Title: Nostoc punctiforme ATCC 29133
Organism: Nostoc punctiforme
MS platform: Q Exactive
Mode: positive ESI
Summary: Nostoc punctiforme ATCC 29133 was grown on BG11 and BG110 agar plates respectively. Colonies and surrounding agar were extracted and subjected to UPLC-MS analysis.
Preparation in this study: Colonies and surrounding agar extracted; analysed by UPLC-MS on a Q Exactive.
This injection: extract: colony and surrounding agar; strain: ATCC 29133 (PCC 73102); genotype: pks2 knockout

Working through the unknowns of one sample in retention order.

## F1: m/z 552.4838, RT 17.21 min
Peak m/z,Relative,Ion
89.060,100,
133.086,64,
71.086,20,C5H11+
177.112,19,
85.102,16,C6H13+
57.071,16,C4H9+
283.175,9,C12H27O7+
97.102,6,C7H13+
73.066,6,C4H9O+
111.117,5,C8H15+
254.249,4,C16H32NO+
83.086,4,C6H11+
107.071,4,C4H11O3+
Call: Tentatively CCCCCCCCCCCCCCCCCCOCCOCCOCCOCCOCCOCCO or a related isomer (C30H62O7, [M+NH4]+). Class: Organooxygen compounds.
Ranked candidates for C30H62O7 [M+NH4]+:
CCCCCCCCCCCCCCCCCCOCCOCCOCCOCCOCCOCCO (54%)
something else (46%)

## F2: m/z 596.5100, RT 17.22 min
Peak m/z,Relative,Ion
89.060,100,
133.086,67,
69.046,52,
541.422,27,
177.112,20,
71.086,19,C5H11+
85.102,18,C6H13+
57.071,13,C4H9+
379.269,10,
97.102,8,C7H13+
73.066,7,C4H9O+
111.117,5,C8H15+
83.086,5,C6H11+
327.201,4,C14H31O8+
117.092,4,C6H13O2+
99.117,4,C7H15+
107.071,4,C4H11O3+
Call: Tentatively CCCCCCCCCCCCCCCCCCOCCOCCOCCOCCOCCOCCOCCO or a related isomer (C32H66O8, [M+NH4]+). Class: Organooxygen compounds.
Ranked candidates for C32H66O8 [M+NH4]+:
CCCCCCCCCCCCCCCCCCOCCOCCOCCOCCOCCOCCOCCO (41%)
something else (59%)

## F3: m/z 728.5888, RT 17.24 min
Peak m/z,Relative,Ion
89.060,100,
133.086,65,
71.086,23,C5H11+
85.102,20,C6H13+
177.112,19,
57.071,16,C4H9+
117.092,9,C6H13O2+
73.066,8,C4H9O+
97.102,8,C7H13+
87.045,7,C4H7O2+
107.071,6,C4H11O3+
111.118,5,C8H15+
83.086,4,C6H11+
90.064,4,
Call: Tentatively CCCCCCCCCCCCCCCCCCOCCOCCOCCOCCOCCOCCOCCOCCOCCOCCO or a related isomer (C38H78O11, [M+NH4]+). Class: Organooxygen compounds.
Ranked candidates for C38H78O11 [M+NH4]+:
CCCCCCCCCCCCCCCCCCOCCOCCOCCOCCOCCOCCOCCOCCOCCOCCO (69%)
something else (31%)

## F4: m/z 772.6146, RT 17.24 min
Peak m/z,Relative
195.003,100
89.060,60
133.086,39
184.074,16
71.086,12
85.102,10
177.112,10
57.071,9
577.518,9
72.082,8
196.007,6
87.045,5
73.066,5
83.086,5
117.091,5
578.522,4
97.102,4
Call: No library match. No confident formula. Low-mass fragments fit 89.060 C4H9O2+, 87.045 C4H7O2+, 85.102 C6H13+, 73.066 C4H9O+, 72.082 C4H10N+, 71.086 C5H11+, 57.071 C4H9+.

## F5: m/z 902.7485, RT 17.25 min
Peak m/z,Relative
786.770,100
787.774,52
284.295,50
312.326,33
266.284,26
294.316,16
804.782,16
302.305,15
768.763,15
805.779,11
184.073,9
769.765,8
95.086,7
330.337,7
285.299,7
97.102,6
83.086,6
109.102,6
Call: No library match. No confident formula. Low-mass fragments fit 109.102 C8H13+, 97.102 C7H13+, 95.086 C7H11+, 83.086 C6H11+.

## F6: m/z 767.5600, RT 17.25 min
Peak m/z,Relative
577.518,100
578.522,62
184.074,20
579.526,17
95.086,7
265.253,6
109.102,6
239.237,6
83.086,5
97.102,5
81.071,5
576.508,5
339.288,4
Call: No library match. No confident formula. Low-mass fragments fit 109.102 C8H13+, 97.102 C7H13+, 95.086 C7H11+, 83.086 C6H11+, 81.071 C6H9+.

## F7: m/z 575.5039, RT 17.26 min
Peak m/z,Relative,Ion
89.060,100,
133.086,97,
313.274,93,C19H37O3+
575.503,59,precursor
95.086,56,C7H11+
277.216,47,C18H29O2+
73.029,46,C3H5O2+
83.086,45,C6H11+
239.237,43,C16H31O+
314.278,37,
97.102,36,C7H13+
81.071,34,C6H9+
57.071,34,C4H9+
109.102,34,C8H13+
121.102,33,C9H13+
69.071,33,C5H9+
177.112,32,
135.117,30,C10H15+
165.091,26,C10H13O2+
233.190,21,C16H25O+
71.087,21,C5H11+
67.055,19,C5H7+
87.045,19,C4H7O2+
123.117,18,C9H15+
265.253,18,C18H33O+
111.117,17,C8H15+
209.117,15,C12H17O3+
121.065,15,C8H9O+
Call: Ion formula probably C37H67O4+.

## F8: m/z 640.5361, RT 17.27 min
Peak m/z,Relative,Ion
89.060,100,
133.086,66,
71.086,20,C5H11+
177.112,19,
85.102,18,C6H13+
57.071,15,C4H9+
97.102,7,C7H13+
117.091,7,C6H13O2+
73.066,6,C4H9O+
555.268,6,
111.117,6,C8H15+
83.086,6,C6H11+
361.235,5,
87.045,5,C4H7O2+
99.117,4,C7H15+
107.071,4,C4H11O3+
Call: Tentatively CCCCCCCCCCCCCCCCCCOCCOCCOCCOCCOCCOCCOCCOCCO or a related isomer (C34H70O9, [M+NH4]+). Class: Organooxygen compounds. A better scan would help confirm this.
Ranked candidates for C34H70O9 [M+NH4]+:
CCCCCCCCCCCCCCCCCCOCCOCCOCCOCCOCCOCCOCCOCCO (56%)
something else (44%)

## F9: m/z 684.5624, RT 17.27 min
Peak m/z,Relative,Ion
89.060,100,
133.086,67,
71.086,20,C5H11+
177.112,19,
85.102,17,C6H13+
57.071,16,C4H9+
495.403,9,
97.102,8,C7H13+
73.066,7,C4H9O+
117.091,7,C6H13O2+
405.261,7,
87.045,6,C4H7O2+
107.071,5,C4H11O3+
83.086,5,C6H11+
111.117,5,C8H15+
494.391,4,
Call: Tentatively CCCCCCCCCCCCCCCCCCOCCOCCOCCOCCOCCOCCOCCOCCOCCO or a related isomer (C36H74O10, [M+NH4]+). Class: Organooxygen compounds.
Ranked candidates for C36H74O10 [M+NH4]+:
CCCCCCCCCCCCCCCCCCOCCOCCOCCOCCOCCOCCOCCOCCOCCO (54%)
something else (46%)

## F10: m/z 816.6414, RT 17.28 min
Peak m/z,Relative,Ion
89.060,100,C4H9O2+
133.086,56,C6H13O3+
71.086,21,C5H11+
177.113,18,C8H17O4+
85.102,16,C6H13+
57.071,16,C4H9+
184.074,13,C9H12O4+•
87.045,12,C4H7O2+
73.066,10,C4H9O+
117.092,9,C6H13O2+
97.102,8,C7H13+
375.214,6,
361.236,5,
111.117,5,C8H15+
83.086,4,C6H11+
107.071,4,C4H11O3+
Call: C42H90NO13+; most likely C42H86O13 as [M+NH4]+. No structure assigned. Class: Organooxygen compounds.
Ranked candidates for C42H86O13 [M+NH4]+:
CCCCCCCCCCCCCCCCCCOCCOCCOCCOCCOCCOCCOCCOCCOCCOCCOCCOCCO (30%)
something else (70%)

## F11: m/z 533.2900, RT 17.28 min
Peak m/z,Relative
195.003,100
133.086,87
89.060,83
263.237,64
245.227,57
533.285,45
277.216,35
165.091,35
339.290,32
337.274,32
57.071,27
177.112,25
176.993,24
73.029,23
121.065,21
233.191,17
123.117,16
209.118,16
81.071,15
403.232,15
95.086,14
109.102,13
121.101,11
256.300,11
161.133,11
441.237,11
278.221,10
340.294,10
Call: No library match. No confident formula. Low-mass fragments fit 123.117 C9H15+, 121.101 C9H13+, 109.102 C8H13+, 95.086 C7H11+, 89.060 C4H9O2+, 81.071 C6H9+, 73.029 C3H5O2+, 57.071 C4H9+.

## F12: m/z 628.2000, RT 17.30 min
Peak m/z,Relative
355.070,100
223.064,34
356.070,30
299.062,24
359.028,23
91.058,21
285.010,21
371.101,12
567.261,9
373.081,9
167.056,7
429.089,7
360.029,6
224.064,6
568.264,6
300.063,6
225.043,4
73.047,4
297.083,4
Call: Reads as siloxane background ion.

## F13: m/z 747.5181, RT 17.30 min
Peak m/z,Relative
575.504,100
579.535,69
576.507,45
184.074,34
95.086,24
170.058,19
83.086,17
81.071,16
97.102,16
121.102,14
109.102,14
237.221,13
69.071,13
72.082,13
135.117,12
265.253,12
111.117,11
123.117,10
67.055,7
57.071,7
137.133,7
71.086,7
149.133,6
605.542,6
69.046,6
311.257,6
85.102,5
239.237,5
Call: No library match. No confident formula. Low-mass fragments fit 149.133 C11H17+, 137.133 C10H17+, 135.117 C10H15+, 123.117 C9H15+, 121.102 C9H13+, 111.117 C8H15+, 109.102 C8H13+, 97.102 C7H13+, 95.086 C7H11+, 85.102 C6H13+, 83.086 C6H11+, 81.071 C6H9+, 72.082 C4H10N+, 71.086 C5H11+, 69.071 C5H9+, 69.046 C3H5N2+, 67.055 C5H7+, 57.071 C4H9+.

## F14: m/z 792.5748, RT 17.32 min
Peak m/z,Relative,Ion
603.536,100,C39H71O4+ (C3H12NO6P lost)
604.539,45,
198.975,30,
184.073,13,C5H15NO4P+
265.253,13,C18H33O+
95.086,9,C7H11+
339.290,8,C21H39O3+
135.117,6,C10H15+
109.102,6,C8H13+
97.102,5,C7H13+
81.071,5,C6H9+
83.086,5,C6H11+
121.102,4,C9H13+
Call: Ion formula probably C42H83NO10P+. Class: Glycerophospholipids.

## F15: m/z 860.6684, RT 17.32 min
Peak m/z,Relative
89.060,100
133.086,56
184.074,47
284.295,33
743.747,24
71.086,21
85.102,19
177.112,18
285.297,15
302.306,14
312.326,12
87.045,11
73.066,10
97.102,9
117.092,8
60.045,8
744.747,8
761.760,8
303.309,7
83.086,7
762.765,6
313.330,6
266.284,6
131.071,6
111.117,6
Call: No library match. No confident formula. Low-mass fragments fit 111.117 C8H15+, 97.102 C7H13+, 89.060 C4H9O2+, 87.045 C4H7O2+, 85.102 C6H13+, 83.086 C6H11+, 73.066 C4H9O+, 71.086 C5H11+, 60.045 C2H6NO+.

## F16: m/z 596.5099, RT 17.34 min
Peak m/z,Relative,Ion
89.060,100,
69.046,74,
133.086,67,
541.422,34,
71.086,22,C5H11+
177.113,20,
85.102,19,C6H13+
57.071,18,C4H9+
379.270,11,
97.102,8,C7H13+
73.066,6,C4H9O+
111.118,5,C8H15+
117.091,5,C6H13O2+
87.045,5,C4H7O2+
83.086,5,C6H11+
435.331,4,
327.202,4,C14H31O8+
Call: Tentatively CCCCCCCCCCCCCCCCCCOCCOCCOCCOCCOCCOCCOCCO or a related isomer (C32H66O8, [M+NH4]+). Class: Organooxygen compounds.
Ranked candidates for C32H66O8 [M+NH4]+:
CCCCCCCCCCCCCCCCCCOCCOCCOCCOCCOCCOCCOCCO (41%)
something else (59%)

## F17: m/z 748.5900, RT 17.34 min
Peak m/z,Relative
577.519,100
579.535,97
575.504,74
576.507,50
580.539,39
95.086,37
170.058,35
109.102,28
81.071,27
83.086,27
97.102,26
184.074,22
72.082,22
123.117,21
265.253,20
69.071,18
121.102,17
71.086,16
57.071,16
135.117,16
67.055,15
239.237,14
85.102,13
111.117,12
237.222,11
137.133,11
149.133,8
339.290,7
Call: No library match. No confident formula. Low-mass fragments fit 149.133 C11H17+, 137.133 C10H17+, 135.117 C10H15+, 123.117 C9H15+, 121.102 C9H13+, 111.117 C8H15+, 109.102 C8H13+, 97.102 C7H13+, 95.086 C7H11+, 85.102 C6H13+, 83.086 C6H11+, 81.071 C6H9+, 72.082 C4H10N+, 71.086 C5H11+, 69.071 C5H9+, 67.055 C5H7+, 57.071 C4H9+.

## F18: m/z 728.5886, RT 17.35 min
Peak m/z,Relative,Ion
89.060,100,
133.086,70,
177.113,21,
71.086,21,C5H11+
85.102,19,C6H13+
57.071,15,C4H9+
117.092,11,C6H13O2+
97.102,10,C7H13+
73.066,9,C4H9O+
87.045,7,C4H7O2+
83.087,6,C6H11+
111.117,6,C8H15+
134.090,6,
107.071,6,C4H11O3+
99.118,4,C7H15+
Call: Tentatively CCCCCCCCCCCCCCCCCCOCCOCCOCCOCCOCCOCCOCCOCCOCCOCCO or a related isomer (C38H78O11, [M+NH4]+).
Ranked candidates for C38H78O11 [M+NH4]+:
CCCCCCCCCCCCCCCCCCOCCOCCOCCOCCOCCOCCOCCOCCOCCOCCO (52%)
something else (48%)

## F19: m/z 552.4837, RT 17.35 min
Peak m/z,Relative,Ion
89.060,100,
133.086,65,
177.113,18,
71.086,18,C5H11+
85.102,15,C6H13+
57.071,14,C4H9+
283.175,10,C12H27O7+
97.102,8,C7H13+
73.066,5,C4H9O+
83.086,5,C6H11+
101.071,5,
111.118,4,C8H15+
Call: Tentatively CCCCCCCCCCCCCCCCCCOCCOCCOCCOCCOCCOCCO or a related isomer (C30H62O7, [M+NH4]+). Class: Organooxygen compounds.
Ranked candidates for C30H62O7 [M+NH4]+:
CCCCCCCCCCCCCCCCCCOCCOCCOCCOCCOCCOCCO (54%)
something else (46%)
